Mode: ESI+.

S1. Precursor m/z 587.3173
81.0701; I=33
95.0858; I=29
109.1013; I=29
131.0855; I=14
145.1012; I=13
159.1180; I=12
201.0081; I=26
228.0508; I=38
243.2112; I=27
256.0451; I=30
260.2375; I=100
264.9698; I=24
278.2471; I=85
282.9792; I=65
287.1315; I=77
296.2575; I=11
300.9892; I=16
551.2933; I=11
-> Low-mass fragments fit 131.0855 C10H11+, 109.1013 C8H13+, 95.0858 C7H11+, 81.0701 C6H9+. No confident formula. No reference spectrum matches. It comes off at 8.7 min.

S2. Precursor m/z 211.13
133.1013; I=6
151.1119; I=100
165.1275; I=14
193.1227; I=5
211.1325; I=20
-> No confident formula. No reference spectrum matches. It comes off at 8.7 min.

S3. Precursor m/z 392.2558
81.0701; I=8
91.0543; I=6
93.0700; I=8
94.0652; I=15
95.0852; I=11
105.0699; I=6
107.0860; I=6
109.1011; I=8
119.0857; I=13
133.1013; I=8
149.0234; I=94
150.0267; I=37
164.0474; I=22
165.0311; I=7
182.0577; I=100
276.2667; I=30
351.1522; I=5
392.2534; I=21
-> Low-mass fragments fit 119.0857 C9H11+, 109.1011 C8H13+, 107.0860 C8H11+, 105.0699 C8H9+, 95.0852 C7H11+, 94.0652 C6H8N+, 93.0700 C7H9+, 91.0543 C7H7+, 81.0701 C6H9+. No confident formula. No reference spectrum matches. It comes off at 9.6 min.

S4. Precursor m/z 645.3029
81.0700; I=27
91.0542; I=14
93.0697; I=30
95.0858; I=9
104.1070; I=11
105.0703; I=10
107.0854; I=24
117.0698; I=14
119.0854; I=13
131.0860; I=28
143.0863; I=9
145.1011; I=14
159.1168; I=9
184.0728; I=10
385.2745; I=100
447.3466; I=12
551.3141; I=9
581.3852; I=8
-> Low-mass fragments fit 159.1168 C12H15+, 131.0860 C10H11+, 119.0854 C9H11+, 117.0698 C9H9+, 107.0854 C8H11+, 105.0703 C8H9+, 104.1070 C5H14NO+, 95.0858 C7H11+, 93.0697 C7H9+, 91.0542 C7H7+, 81.0700 C6H9+. No confident formula. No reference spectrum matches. It comes off at 9.9 min.

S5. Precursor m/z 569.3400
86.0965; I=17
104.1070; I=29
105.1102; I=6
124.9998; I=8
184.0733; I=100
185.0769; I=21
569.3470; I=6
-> Likely the lipid LPC 22:6 (C30H50NO7P, [M+H]+). What was isolated is the M+1 isotope of that ion. (p = 0.78). It comes off at 10.1 min.

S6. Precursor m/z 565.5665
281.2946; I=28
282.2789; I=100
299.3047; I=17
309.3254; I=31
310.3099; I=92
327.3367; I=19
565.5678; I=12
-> No confident formula. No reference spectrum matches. It comes off at 12.9 min.

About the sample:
Source given for the study: environmental samples
Mass spectrometer: Q Exactive
Run details: method: C18 reverse phase, positive ESI, Q Exactive; latitude and longitude as deposited: 34.85 N, 121.41 W; extract: PPL solid-phase extraction, methanol elution; material: seawater dissolved organic matter
Title: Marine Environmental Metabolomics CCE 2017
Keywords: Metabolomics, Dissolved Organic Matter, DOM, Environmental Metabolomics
